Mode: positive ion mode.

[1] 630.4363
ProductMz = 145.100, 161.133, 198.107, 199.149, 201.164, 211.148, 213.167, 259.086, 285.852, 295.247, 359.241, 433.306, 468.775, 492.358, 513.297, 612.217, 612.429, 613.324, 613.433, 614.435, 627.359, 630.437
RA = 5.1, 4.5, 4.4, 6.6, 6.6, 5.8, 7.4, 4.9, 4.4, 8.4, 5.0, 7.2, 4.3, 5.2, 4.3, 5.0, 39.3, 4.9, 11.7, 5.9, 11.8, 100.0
assignment = C11H13+, C12H17+, -, C15H19+, C15H21+, C16H19+, -, -, -, -, C19H35O6+, -, -, -, -, -, C37H58NO6+ (loss of H2O), -, -, -, -, C37H60NO7+ (precursor)
Interpretation: Best ion formula, uncertain: C37H60NO7+. This ion alone may not settle the call. Estimated probability 0.74. RT 7.3 min.

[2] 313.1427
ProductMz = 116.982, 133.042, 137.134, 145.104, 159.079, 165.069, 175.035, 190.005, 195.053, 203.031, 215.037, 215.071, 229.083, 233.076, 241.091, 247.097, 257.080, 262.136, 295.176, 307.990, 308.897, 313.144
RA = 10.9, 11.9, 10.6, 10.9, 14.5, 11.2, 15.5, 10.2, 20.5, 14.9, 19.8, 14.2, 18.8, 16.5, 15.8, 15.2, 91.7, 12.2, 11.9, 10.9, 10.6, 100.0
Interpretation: Ion C19H21O4+, likely [M+H]+ of C19H20O4; structure open. RT 7.3 min.

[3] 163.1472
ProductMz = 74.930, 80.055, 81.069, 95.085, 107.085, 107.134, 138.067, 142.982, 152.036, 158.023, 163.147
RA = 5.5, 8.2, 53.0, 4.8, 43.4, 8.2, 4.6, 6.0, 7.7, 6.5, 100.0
assignment = -, -, C6H9+ (loss of C6H10), C7H11+ (loss of C5H8), C8H11+ (loss of C4H8), -, -, -, -, -, C12H19+ (precursor)
Interpretation: The ion is C12H19+. A better scan would help confirm this. Estimated probability 0.98. RT 7.4 min.

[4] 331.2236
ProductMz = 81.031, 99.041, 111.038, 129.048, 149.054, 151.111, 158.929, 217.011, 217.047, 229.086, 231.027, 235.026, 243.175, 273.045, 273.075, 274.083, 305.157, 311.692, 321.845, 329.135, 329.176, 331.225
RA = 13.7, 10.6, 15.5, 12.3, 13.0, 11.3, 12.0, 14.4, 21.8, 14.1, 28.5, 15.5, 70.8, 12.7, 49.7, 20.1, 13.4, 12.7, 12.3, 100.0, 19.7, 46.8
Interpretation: Best ion formula, uncertain: C19H32NaO3+. A better scan would help confirm this. Much of the strong signal is not assigned to this ion. RT 7.5 min.

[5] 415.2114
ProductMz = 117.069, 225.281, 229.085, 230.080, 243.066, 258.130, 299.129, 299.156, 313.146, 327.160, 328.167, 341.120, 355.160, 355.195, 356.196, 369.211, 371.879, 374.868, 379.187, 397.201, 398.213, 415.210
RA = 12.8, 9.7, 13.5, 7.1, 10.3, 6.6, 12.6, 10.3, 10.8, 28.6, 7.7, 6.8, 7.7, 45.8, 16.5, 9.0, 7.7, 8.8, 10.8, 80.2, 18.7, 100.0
assignment = C9H9+, -, C14H13O3+, -, C14H11O4+, -, C18H19O4+, -, C19H21O4+, C20H23O4+ (loss of C4H8O2), -, -, -, -, -, -, -, -, C24H27O4+ (loss of 2 H2O), C24H29O5+ (loss of H2O), -, C24H31O6+ (precursor)
Interpretation: Best ion formula, uncertain: C24H31O6+. Estimated probability 0.63. RT 7.5 min.

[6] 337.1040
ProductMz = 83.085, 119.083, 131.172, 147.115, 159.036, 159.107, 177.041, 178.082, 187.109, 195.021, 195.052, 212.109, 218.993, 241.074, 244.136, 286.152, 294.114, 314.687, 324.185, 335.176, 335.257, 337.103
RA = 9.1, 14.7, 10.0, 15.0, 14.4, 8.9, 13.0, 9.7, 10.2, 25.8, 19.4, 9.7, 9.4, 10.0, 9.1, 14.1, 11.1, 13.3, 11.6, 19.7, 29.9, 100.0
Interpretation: Best ion formula, uncertain: C18H18NaO5+. This ion alone may not settle the call. RT 7.4 min.

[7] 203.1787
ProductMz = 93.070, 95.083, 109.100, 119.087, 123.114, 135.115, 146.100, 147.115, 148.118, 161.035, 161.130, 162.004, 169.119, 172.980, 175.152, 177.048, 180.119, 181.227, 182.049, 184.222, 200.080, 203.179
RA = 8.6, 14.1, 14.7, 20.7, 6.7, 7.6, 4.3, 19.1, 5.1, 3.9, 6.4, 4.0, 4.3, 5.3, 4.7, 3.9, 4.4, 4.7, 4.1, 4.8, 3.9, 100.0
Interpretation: The ion is C15H23+. RT 7.4 min.

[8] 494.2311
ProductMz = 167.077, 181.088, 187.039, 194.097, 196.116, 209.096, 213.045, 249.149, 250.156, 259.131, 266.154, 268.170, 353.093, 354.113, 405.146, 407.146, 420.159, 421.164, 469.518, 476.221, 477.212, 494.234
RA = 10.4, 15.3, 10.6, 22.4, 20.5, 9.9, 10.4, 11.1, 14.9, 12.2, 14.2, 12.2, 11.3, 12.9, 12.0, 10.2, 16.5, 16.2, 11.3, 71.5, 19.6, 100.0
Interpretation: Losses from the precursor: H2O to 476.221. Tentative formulas, best first: C24H36N3O6S+ (86% of fragment height). RT 7.6 min.

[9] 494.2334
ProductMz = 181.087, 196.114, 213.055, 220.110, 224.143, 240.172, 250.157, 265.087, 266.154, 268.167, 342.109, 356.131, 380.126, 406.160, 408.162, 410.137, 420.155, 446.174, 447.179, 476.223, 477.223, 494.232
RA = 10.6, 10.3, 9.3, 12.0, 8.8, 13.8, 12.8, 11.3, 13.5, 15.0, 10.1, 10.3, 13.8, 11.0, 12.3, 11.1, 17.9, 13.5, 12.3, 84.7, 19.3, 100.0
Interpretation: Losses from the precursor: H2O to 476.223. Tentative formulas, best first: C32H32NO4+ (90% of fragment height). Assuming C32H32NO4+: fragments: 476.223 C32H30NO3+, 446.174 C30H24NO3+, 420.155 C28H22NO3+, 410.137 C26H20NO4+, 408.162 C27H22NO3+, 406.160 C31H20N+, 380.126 C25H18NO3+, 356.131 C23H18NO3+, 342.109 C22H16NO3+, 266.154 C18H20NO+, 265.087 C17H13O3+, 240.172 C17H22N+, 224.143 C16H18N+, 213.055 C13H9O3+, 181.087 C10H13O3+. RT 7.6 min.

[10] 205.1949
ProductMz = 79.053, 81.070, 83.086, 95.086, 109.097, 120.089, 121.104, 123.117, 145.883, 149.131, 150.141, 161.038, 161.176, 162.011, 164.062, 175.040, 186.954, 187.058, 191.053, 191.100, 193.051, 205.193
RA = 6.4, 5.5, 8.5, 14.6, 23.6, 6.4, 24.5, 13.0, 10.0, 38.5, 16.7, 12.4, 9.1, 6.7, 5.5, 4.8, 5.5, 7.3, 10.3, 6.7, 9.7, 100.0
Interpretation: The ion is C15H25+. RT 7.7 min.

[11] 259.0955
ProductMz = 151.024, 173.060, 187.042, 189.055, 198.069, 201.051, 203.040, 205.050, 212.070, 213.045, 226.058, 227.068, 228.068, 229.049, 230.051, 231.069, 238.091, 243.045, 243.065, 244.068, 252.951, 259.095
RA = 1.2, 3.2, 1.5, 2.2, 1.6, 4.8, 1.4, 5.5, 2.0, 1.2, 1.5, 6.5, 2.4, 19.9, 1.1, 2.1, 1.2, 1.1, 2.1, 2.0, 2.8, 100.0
assignment = -, C11H9O2+ (loss of C4H6O2), -, C11H9O3+ (loss of C4H6O), -, -, -, C11H9O4+ (loss of C4H6), -, -, -, C14H11O3+ (loss of CH4O), -, C13H9O4+ (loss of C2H6), -, -, -, -, C14H11O4+ (loss of CH4), -, -, C15H15O4+ (precursor)
Interpretation: Ion C15H15O4+, likely [M+H]+ of C15H14O4; structure open. Class: Coumarins and derivatives. Estimated probability 0.81. RT 7.5 min.
Candidates for C15H14O4 [M+H]+, with the chance of each: 0.18 Alloxanthoxyletin, COc1cc2oc(=O)ccc2c2c1C=CC(C)(C)O2; 0.15 4-methoxy-8,8-dimethylpyrano[2,3-f]chromen-2-one, COc1cc(=O)oc2c3c(ccc12)OC(C)(C)C=C3; 0.08 Xanthoxyletin, COc1c2c(cc3oc(=O)ccc13)OC(C)(C)C=C2; 0.05 5-Methoxyseselin, COc1cc2c(c3oc(=O)ccc13)C=CC(C)(C)O2; 0.54 other

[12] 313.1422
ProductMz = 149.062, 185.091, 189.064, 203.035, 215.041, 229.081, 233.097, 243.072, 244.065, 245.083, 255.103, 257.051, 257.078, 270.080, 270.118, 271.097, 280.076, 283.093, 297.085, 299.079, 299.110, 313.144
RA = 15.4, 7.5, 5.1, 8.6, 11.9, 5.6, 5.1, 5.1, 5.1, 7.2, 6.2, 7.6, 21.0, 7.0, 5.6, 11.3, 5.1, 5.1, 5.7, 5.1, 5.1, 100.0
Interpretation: The ion is C19H21O4+. A better scan would help confirm this. RT 7.6 min.

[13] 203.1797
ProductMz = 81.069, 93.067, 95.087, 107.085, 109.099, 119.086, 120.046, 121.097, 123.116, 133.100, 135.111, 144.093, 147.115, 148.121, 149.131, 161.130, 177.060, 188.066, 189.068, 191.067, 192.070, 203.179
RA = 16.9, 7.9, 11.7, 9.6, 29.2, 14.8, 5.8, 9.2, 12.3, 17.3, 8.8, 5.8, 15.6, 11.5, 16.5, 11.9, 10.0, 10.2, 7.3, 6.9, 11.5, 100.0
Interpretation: The ion is C15H23+. RT 7.5 min.

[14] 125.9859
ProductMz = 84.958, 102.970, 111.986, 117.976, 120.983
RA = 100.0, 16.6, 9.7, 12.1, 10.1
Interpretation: Likely calcium adduct ion: CaC3H4NO2+. Estimated probability 0.89. RT 7.7 min.

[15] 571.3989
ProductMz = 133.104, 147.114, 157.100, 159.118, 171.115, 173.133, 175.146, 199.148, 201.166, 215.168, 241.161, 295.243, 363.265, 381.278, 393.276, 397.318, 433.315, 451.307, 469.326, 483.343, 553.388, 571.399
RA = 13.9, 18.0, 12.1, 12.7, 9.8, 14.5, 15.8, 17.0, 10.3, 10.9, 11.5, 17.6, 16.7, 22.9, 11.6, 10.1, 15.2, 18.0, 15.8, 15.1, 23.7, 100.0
assignment = -, -, C12H13+, -, C13H15+, C13H17+, C13H19+, C15H19+, -, -, -, C22H31+, C26H35O+, C26H37O2+, C27H37O2+, -, -, C26H43O6+, -, C31H47O4+ (loss of C4H8O2), C35H53O5+ (loss of H2O), C35H55O6+ (precursor)
Interpretation: Best ion formula, uncertain: C35H55O6+. Estimated probability 0.84. RT 7.3 min.

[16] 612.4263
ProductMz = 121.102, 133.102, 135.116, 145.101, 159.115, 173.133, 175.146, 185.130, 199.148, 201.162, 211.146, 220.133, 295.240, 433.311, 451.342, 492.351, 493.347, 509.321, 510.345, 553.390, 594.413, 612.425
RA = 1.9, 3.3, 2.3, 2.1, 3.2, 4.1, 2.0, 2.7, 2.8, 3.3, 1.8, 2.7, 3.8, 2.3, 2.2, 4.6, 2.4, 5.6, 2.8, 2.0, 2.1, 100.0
assignment = C9H13+, C10H13+, C10H15+, C11H13+, -, C13H17+, C13H19+, -, C15H19+, C15H21+, -, C13H18NO2+, C22H31+, C30H41O2+, C27H47O5+, C32H46NO3+, C36H45O+, C32H45O5+, -, C35H53O5+ (loss of C2H5NO), C37H56NO5+ (loss of H2O), C37H58NO6+ (precursor)
Interpretation: Best ion formula, uncertain: C37H58NO6+. Estimated probability 0.80. RT 7.3 min.

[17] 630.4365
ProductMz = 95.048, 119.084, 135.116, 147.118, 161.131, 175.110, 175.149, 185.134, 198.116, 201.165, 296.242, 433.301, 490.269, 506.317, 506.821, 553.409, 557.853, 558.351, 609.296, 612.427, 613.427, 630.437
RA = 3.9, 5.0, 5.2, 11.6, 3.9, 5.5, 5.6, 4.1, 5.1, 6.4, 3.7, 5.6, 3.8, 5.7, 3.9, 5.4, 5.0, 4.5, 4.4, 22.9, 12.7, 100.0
assignment = C6H7O+, -, C10H15+, C11H15+, C12H17+, C12H15O+, C13H19+, C14H17+, -, C15H21+, -, -, -, -, -, C32H57O7+ (loss of C5H3N), -, -, -, C37H58NO6+ (loss of H2O), -, C37H60NO7+ (precursor)
Interpretation: Best ion formula, uncertain: C37H60NO7+. This ion alone may not settle the call. Estimated probability 0.76. RT 7.4 min.

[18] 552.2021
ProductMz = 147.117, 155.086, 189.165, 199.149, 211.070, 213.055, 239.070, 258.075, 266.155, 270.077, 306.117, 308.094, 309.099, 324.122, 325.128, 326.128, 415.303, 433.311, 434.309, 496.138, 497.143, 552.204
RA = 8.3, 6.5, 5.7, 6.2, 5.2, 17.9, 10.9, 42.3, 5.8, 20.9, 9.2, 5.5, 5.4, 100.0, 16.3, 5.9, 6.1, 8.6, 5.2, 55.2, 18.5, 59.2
assignment = C11H15+, C12H11+, -, C15H19+, -, C13H9O3+, C15H11O3+, C14H12NO4+, C18H20NO+, C15H12NO4+, -, -, -, C19H18NO4+, C16H21O7+, -, -, -, -, C29H22NO7+ (loss of C4H8), -, C33H30NO7+ (precursor)
Interpretation: Best ion formula, uncertain: C33H30NO7+. Estimated probability 0.60. RT 7.4 min.

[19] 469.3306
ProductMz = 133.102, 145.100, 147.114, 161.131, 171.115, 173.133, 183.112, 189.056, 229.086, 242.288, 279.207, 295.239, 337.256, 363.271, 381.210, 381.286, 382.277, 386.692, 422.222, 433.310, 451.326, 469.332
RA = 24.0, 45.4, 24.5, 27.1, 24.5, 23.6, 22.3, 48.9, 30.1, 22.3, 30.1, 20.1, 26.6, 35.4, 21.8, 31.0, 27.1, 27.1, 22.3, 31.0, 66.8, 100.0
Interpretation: Best ion formula, uncertain: C30H45O4+. Much of the strong signal is not assigned to this ion. RT 7.3 min.

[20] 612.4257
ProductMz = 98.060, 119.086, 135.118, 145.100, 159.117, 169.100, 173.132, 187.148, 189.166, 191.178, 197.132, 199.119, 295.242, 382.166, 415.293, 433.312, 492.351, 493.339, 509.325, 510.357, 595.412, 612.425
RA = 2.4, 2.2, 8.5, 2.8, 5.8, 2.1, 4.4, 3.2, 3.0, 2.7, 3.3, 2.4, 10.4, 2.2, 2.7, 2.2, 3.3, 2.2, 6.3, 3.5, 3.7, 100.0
assignment = C5H8NO+, C9H11+, -, C11H13+, C12H15+, C13H13+, C13H17+, C14H19+, -, C14H23+, C15H17+, -, C22H31+, -, -, C30H41O2+, -, -, C32H45O5+, C32H48NO4+, -, C37H58NO6+ (precursor)
Interpretation: Best ion formula, uncertain: C37H58NO6+. Estimated probability 0.82. RT 7.3 min.

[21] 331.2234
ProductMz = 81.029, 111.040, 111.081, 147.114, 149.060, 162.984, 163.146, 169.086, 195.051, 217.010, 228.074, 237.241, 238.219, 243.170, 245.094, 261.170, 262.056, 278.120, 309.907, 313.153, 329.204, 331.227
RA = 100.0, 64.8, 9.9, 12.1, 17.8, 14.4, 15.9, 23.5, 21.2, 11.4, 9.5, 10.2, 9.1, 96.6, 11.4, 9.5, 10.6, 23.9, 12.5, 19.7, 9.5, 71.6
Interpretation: By mass alone: 111.081 C7H11O+. Tentative formulas, best first: C16H31N2O5+ (51% of fragment height). RT 7.4 min.

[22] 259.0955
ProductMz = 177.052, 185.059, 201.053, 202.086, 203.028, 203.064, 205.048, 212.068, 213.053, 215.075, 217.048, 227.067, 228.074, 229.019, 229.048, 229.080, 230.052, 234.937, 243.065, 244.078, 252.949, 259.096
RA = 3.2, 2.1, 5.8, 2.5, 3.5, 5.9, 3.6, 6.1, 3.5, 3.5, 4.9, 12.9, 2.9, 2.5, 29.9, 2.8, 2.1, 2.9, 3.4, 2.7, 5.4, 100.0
assignment = -, C12H9O2+ (loss of C3H6O2), C12H9O3+ (loss of C3H6O), -, -, -, C11H9O4+ (loss of C4H6), -, C13H9O3+ (loss of C2H6O), -, C12H9O4+ (loss of C3H6), -, -, -, C13H9O4+ (loss of C2H6), -, -, -, C14H11O4+ (loss of CH4), -, -, C15H15O4+ (precursor)
Interpretation: The ion is C15H15O4+. A better scan would help confirm this. Estimated probability 0.97. RT 7.5 min.
Candidates for C15H14O4 [M+H]+, with the chance of each: 0.06 5-Methoxyseselin, COc1cc2c(c3oc(=O)ccc13)C=CC(C)(C)O2; 0.04 4-methoxy-8,8-dimethylpyrano[2,3-f]chromen-2-one, COc1cc(=O)oc2c3c(ccc12)OC(C)(C)C=C3; 0.04 Xanthoxyletin, COc1c2c(cc3oc(=O)ccc13)OC(C)(C)C=C2; 0.03 COc1cc2oc(=O)c3c(c2cc1O)C1CCCC31; 0.83 other

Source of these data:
Organism: Citrus sinensis
Acquired on: maXis 4G
Preparation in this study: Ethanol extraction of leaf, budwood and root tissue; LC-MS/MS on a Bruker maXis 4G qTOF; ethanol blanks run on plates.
Health: Survivor
Strain: Hamlin scion
Extract: ethanol
Disease rating: 2
Material: Roots
Genotype: rootstock Swingle
Setting: orchard grove
Data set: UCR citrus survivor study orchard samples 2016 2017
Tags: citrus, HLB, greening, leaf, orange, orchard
